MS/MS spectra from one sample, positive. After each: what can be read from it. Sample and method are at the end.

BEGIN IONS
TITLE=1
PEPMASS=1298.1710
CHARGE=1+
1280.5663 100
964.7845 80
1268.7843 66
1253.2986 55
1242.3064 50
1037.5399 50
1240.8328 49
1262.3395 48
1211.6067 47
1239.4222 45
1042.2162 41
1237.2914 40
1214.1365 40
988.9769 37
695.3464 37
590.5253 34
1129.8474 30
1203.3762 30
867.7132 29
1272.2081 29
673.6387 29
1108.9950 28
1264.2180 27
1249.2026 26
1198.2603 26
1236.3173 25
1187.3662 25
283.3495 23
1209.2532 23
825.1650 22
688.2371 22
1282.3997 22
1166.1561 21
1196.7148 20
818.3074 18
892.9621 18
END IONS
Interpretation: Tentative composition C90H153O4+. This ion alone may not settle the call. Elutes at 1773 s.

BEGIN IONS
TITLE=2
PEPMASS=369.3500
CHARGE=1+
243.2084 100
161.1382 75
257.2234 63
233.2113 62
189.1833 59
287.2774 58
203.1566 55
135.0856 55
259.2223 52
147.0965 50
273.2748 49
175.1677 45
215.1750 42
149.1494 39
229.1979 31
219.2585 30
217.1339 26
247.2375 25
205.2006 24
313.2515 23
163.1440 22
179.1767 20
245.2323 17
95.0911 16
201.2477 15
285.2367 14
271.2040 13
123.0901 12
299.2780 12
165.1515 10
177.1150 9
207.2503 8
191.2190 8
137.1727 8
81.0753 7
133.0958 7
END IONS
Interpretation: Tentative composition C27H45+. A better scan would help confirm this. Some main peaks are unassigned, so the spectrum may be mixed. Elutes at 1773 s.

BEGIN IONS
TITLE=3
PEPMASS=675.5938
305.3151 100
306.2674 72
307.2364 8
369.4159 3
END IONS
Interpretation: Tentative composition C45H78NaO2+. What was isolated is the M+2 isotope of that ion. Elutes at 1769 s.

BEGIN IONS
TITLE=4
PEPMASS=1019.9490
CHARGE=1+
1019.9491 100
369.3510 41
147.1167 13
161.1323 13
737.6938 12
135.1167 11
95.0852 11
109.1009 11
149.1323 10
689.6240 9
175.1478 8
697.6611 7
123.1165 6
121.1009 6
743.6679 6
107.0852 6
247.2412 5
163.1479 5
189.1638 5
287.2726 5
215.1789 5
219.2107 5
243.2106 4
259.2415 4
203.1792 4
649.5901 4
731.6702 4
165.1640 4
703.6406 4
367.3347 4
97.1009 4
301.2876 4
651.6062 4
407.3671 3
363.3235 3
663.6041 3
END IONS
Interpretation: C72H123O2+; most likely C72H122O2 as [M+H]+. No structure assigned. A better scan would help confirm this. Confidence 0.71. Elutes at 1762 s.
Candidates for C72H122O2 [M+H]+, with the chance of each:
  CC(C)CCCC(C)C1CCC2C3CC=C4CC(CCCCCCCCC=CCCCCCCCC(=O)OC5CCC6(C)C(=CCC7C6CCC6(C)C(C(C)CCCC(C)C)CCC76)C5)CCC4(C)C3CCC12C: 0.25
  none of these: 0.75
Assigned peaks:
  95.0852 C7H11+
  97.1009 C7H13+
  107.0852 C8H11+
  109.1009 C8H13+
  121.1009 C9H13+
  123.1165 C9H15+
  135.1167 C10H15+
  147.1167 C11H15+
  149.1323 C11H17+
  161.1323 C12H17+
  163.1479 C12H19+
  165.1640 C12H21+
  175.1478 C13H19+
  189.1638 C14H21+
  203.1792 C15H23+
  215.1789 C16H23+
  219.2107 C16H27+
  243.2106 C18H27+
  247.2412 C18H31+
  259.2415 C19H31+
  287.2726 C21H35+
  301.2876 C22H37+
  367.3347 C27H43+
  369.3510 C27H45+
  407.3671 C30H47+
  649.5901 C45H77O2+
  651.6062 C45H79O2+
  663.6041 C46H79O2+
  689.6240 C48H81O2+
  697.6611 C51H85+
  731.6702 C51H87O2+
  737.6938 C54H89+
  743.6679 C52H87O2+
  1019.9491 C72H123O2+ (precursor)

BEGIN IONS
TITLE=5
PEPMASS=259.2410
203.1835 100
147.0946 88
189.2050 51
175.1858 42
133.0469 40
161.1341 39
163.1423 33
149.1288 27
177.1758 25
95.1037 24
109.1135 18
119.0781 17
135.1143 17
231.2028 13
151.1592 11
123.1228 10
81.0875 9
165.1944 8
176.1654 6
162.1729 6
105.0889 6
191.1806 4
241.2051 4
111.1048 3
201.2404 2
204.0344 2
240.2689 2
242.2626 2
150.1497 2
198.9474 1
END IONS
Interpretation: Ion formula C19H31+; adduct and structure open. A better scan would help confirm this. Some main peaks are unassigned, so the spectrum may be mixed. Elutes at 1769 s.

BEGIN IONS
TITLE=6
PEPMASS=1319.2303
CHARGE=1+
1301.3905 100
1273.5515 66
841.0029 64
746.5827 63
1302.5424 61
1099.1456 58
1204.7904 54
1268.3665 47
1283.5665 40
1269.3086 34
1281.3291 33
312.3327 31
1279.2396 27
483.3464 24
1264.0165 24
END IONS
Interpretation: Tentative composition C90H160NO4+. This ion alone may not settle the call. Elutes at 1762 s.

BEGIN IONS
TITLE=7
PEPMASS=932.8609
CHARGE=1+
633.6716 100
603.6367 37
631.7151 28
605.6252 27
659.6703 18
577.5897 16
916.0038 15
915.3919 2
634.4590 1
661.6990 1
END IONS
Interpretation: Tentative composition C59H114NO6+. Elutes at 1773 s.

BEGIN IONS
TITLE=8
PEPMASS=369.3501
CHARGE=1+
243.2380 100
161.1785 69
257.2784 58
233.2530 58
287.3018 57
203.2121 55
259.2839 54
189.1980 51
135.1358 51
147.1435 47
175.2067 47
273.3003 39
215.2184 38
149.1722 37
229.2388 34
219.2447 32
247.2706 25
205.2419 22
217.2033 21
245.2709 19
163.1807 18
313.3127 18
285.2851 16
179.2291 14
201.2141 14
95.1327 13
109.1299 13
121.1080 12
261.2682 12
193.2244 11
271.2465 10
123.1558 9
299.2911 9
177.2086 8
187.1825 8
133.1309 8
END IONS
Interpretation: Tentative composition C27H45+. A better scan would help confirm this. Some main peaks are unassigned, so the spectrum may be mixed. Elutes at 1764 s.

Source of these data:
Species: Homo sapiens
Mass spectrometer: LTQ Velos ETD
Method: LC-MS/MS lipidomics positive mode
Clinical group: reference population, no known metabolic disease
Material: blood plasma
Data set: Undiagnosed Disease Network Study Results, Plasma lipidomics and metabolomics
